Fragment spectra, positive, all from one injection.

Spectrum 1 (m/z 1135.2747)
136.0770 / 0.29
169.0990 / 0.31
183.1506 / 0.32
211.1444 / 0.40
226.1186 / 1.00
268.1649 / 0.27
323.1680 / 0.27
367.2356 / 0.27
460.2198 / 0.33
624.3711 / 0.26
Formula: undetermined. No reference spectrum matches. Retention time: 5.4 min.

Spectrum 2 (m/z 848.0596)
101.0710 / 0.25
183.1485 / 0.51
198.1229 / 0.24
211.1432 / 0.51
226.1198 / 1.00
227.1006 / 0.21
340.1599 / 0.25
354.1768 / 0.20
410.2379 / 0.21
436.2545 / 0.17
Fragments with one fitting formula: 101.0710 C4H9N2O+. Formula: undetermined. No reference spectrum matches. Retention time: 5.1 min.

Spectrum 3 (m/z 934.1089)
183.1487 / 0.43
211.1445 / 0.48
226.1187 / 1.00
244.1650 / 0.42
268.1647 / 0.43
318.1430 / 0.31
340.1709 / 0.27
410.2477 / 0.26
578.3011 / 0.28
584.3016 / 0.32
Formula: undetermined. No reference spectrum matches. Retention time: 4.9 min.

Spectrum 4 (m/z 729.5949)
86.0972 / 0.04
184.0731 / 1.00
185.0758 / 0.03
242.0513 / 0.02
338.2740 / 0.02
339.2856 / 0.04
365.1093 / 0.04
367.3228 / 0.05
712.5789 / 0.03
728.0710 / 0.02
Likely the lipid SM 36:2;O2 (C41H81N2O6P, [M+H]+). This scan alone may not settle the call. Retention time: 9.2 min.
Annotated peaks: 184.0731 = C5H15NO4P+

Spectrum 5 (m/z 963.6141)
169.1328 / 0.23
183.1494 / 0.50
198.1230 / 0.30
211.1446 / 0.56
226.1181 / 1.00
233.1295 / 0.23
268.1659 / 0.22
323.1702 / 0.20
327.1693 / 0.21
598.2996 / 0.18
Formula: undetermined. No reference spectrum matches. Retention time: 5.1 min.

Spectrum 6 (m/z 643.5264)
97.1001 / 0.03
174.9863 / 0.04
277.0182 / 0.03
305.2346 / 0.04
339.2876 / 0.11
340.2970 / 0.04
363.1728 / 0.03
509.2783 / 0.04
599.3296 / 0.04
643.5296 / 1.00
Tentative formulas, best first: C36H71N2O7+ (44% of fragment height). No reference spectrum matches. Retention time: 8.2 min.

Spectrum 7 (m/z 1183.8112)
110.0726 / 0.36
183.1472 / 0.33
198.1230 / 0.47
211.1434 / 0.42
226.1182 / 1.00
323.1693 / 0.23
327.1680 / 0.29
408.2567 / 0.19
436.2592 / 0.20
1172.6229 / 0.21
Tentative composition C62H107N10O12+. This ion alone may not settle the call. Retention time: 5.1 min.
Annotated peaks: 436.2592 = C26H34N3O3+; 327.1680 = C15H19N8O+; 226.1182 = C10H16N3O3+; 211.1434 = C11H19N2O2+; 198.1230 = C9H16N3O2+

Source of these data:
Organism: Homo sapiens
Mass spectrometer: maXis
Run details: method: positive ESI, C18 RP-UPLC, maXis Impact, 10 uL injection; material: breast milk; extract: methanol-water (4:1); clinical group: healthy
